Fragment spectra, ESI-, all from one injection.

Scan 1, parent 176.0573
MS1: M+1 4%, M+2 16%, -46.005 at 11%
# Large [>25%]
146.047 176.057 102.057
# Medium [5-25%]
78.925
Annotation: Best ion formula, uncertain: C7H6N5O-. A better scan would help confirm this. Confidence 0.77. Observed at 4.5 min. Collision energy 53.
Peak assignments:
  146.047: C6H4N5- loss of CH2O
  176.057: precursor

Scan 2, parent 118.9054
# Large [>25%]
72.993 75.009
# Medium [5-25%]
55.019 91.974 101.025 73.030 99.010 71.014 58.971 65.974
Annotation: No confident match or formula. The spectrum may be mixed. Observed at 4.5 min. Collision energy 53.

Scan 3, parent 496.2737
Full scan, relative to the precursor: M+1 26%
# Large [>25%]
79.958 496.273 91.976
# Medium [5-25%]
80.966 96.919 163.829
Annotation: Best ion formula, uncertain: C26H42NO6S-. A better scan would help confirm this. Confidence 0.74. Observed at 4.5 min. Collision energy 53.
Peak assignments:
  80.966: HO3S-
  496.273: precursor

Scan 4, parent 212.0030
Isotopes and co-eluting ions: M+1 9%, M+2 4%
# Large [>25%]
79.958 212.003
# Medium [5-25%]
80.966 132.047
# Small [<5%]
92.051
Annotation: Likely inorganic or metal-containing ion. Confidence 0.80. Observed at 4.5 min. Collision energy 53.

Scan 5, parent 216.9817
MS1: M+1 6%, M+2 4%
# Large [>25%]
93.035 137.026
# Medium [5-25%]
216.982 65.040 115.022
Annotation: Best ion formula, uncertain: C7H5O6S-. Class: Organic sulfuric acids and derivatives. Confidence 0.80. Observed at 4.5 min. Collision energy 53.
Possible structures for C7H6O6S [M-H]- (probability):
  4-Hydroxybenzoic acid sulfate, O=C(O)c1ccc(OS(=O)(=O)O)cc1: 11%
  3-Hydroxybenzoic acid sulfate, O=C(O)c1cccc(OS(=O)(=O)O)c1: 10%
  other: 79%
Peak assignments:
  65.040: C5H5-
  93.035: C6H5O-
  137.026: C7H5O3- loss of SO3
  216.982: precursor

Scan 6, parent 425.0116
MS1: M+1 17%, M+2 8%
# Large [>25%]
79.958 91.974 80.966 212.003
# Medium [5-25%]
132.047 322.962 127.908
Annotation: Best ion formula, uncertain: C16H13N2O8S2-. Confidence 0.81. Observed at 4.5 min. Collision energy 53.
Peak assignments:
  80.966: HO3S-
  132.047: C8H6NO-
  212.003: C8H6NO4S-

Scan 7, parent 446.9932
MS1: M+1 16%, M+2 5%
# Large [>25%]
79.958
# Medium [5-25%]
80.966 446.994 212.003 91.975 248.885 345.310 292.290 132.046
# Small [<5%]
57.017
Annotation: Likely inorganic or metal-containing ion. Confidence 0.80. Observed at 4.5 min. Collision energy 53.

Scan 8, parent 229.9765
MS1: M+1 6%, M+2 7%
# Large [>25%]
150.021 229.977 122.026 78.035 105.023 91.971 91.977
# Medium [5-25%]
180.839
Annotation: Best ion formula, uncertain: C7H4NO6S-. Confidence 0.79. Observed at 4.5 min. Collision energy 53.
Possible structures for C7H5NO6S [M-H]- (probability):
  O=S(=O)(O)Oc1ccc2oc(O)nc2c1 (in silico): 7%
  O=c1[nH]c2ccc(OS(=O)(=O)O)cc2o1 (in silico): 5%
  other: 88%
Peak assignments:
  78.035: C5H4N-
  122.026: C6H4NO2-
  150.021: C7H4NO3- loss of SO3
  229.977: precursor

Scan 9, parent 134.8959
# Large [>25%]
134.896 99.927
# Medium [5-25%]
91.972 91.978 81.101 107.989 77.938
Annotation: Likely inorganic or metal-containing ion. A better scan would help confirm this. Confidence 0.78. Observed at 4.6 min. Collision energy 53.

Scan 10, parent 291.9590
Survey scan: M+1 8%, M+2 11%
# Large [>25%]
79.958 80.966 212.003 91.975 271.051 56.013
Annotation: Likely inorganic or metal-containing ion. Confidence 0.80. Observed at 4.6 min. Collision energy 53.

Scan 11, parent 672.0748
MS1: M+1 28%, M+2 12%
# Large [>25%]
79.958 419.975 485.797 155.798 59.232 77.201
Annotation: Likely inorganic or metal-containing ion. A better scan would help confirm this. Confidence 0.78. Observed at 4.6 min. Collision energy 53.

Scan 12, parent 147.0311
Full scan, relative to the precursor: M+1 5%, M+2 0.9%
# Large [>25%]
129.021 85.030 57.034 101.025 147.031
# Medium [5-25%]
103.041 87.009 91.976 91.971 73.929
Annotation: The ion is C5H7O5-. Confidence 0.92. Observed at 4.6 min. Collision energy 53.
Peak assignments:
  57.034: C3H5O- loss of C2H2O4
  85.030: C4H5O2- loss of CH2O3
  87.009: C3H3O3- loss of C2H4O2
  101.025: C4H5O3- loss of CH2O2
  103.041: C4H7O3- loss of CO2
  147.031: precursor

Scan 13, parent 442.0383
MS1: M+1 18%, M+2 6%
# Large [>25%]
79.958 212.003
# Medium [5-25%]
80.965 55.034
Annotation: Likely inorganic or metal-containing ion. Confidence 0.80. Observed at 4.6 min. Collision energy 53.

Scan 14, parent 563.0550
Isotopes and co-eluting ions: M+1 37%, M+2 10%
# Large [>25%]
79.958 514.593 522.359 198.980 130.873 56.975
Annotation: Likely inorganic or metal-containing ion. Confidence 0.65. Observed at 4.7 min. Collision energy 53.

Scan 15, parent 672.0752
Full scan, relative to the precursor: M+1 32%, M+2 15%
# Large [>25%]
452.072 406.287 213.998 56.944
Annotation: Likely inorganic or metal-containing ion. A better scan would help confirm this. Confidence 0.78. Observed at 4.7 min. Collision energy 53.

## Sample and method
Sample origin: Rattus norvegicus
MS platform: Thermo Q Exactive Orbitrap
Treatment: vehicle (saline)
Time: 3 weeks treatment
Material: serum
Health: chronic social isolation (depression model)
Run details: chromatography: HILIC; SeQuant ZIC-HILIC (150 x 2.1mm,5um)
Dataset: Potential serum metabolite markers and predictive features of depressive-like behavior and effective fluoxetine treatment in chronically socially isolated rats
